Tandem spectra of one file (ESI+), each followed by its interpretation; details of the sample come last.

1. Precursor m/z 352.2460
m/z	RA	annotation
81.0192	100	CH5O4+
194.1151	68	C9H17NNaO2+
165.1122	23	C7H17O4+
150.0888	19	C7H13NNaO+
94.0268	17	C3H5NNaO+
180.0994	10	C8H15NNaO2+
210.1106	9	C9H17NNaO3+
108.0424	7	C4H7NNaO+
122.0579	6	C5H9NNaO+
136.0734	5	C6H11NNaO+
192.0992	5	C9H15NNaO2+
164.1055	4	C8H15NNaO+
148.0202	3
90.9772	3
Identity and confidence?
C18H35NNaO4+; most likely C18H35NO4 as [M+Na]+. No structure assigned. (p = 0.78). Elutes at 5.2 min.
Candidates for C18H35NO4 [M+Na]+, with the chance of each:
- CCCCCCCCC1OOC(CCCCCCCC(N)=O)O1 (in silico) 0.19
- something else 0.81

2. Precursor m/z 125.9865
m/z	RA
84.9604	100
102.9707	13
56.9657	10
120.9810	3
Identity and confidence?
Likely calcium adduct ion: CaC3H4NO2+. (p = 0.65). Elutes at 5.2 min.

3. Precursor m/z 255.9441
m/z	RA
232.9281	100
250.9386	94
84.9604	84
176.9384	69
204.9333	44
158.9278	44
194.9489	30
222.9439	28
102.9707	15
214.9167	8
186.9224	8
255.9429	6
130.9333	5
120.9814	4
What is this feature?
Likely inorganic or metal-containing ion. (p = 0.80). Elutes at 5.2 min.

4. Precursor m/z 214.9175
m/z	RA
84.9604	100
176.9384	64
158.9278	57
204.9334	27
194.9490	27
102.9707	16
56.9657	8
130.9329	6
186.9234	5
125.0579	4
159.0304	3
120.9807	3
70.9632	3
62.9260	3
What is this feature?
Likely inorganic or metal-containing ion. (p = 0.80). Elutes at 5.2 min.

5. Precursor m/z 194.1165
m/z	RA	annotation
194.1171	100	C11H16NO2+ (precursor)
135.0441	57	C8H7O2+ loss of C3H9N
58.0660	16	C3H8N+
107.0497	6	C7H7O+ loss of C4H9NO
170.9573	5
91.9617	2
Annotation?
[M]+ of C11H16NO2; best candidate, uncertain: (4-carboxyphenyl)methyl-trimethylazanium, C[N+](C)(C)Cc1ccc(C(=O)O)cc1. (p = 0.58). Elutes at 5.2 min.
Candidates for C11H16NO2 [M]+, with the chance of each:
- (4-carboxyphenyl)methyl-trimethylazanium, C[N+](C)(C)Cc1ccc(C(=O)O)cc1 0.58
- (3-carboxyphenyl)methyl-trimethylazanium, C[N+](C)(C)Cc1cccc(C(=O)O)c1 0.06
- something else 0.36

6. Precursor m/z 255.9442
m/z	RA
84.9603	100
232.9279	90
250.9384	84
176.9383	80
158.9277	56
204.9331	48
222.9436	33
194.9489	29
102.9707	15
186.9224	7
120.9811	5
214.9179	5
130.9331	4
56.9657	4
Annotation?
Likely inorganic or metal-containing ion. (p = 0.80). Elutes at 5.2 min.

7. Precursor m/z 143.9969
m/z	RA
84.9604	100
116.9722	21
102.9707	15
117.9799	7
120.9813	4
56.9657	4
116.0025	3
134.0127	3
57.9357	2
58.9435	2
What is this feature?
Likely inorganic or metal-containing ion. (p = 0.80). Elutes at 5.2 min.

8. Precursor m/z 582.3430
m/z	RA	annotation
529.2950	100	C34H41O5+ loss of 2 H2O + NH3
131.0492	32	C9H7O+
547.3046	27	C34H43O6+ loss of H2O + NH3
511.2867	22	C34H39O4+ loss of H9NO3
107.0495	19	C7H7O+
493.2722	17	C34H37O3+ loss of H11NO4
469.2762	17	C32H37O3+
137.1325	17	C10H17+
201.1272	15	C14H17O+
123.1169	15	C9H15+
199.1117	12	C14H15O+
95.0861	11	C7H11+
135.1168	10	C10H15+
365.2113	9	C24H29O3+
Annotation?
Ion formula probably C34H48NO7+. (p = 0.54). Elutes at 5.2 min.

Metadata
Instrument: LTQ Orbitrap
Preparation in this study: Pure compounds in plates analysed by LC-MS/MS on an LTQ Orbitrap.
Run type: standard
Material: pure plant-derived natural compounds
Method: LTQ Orbitrap, LC-MS/MS
Title: MSMS-Chooser-[PF076-STDS-01]
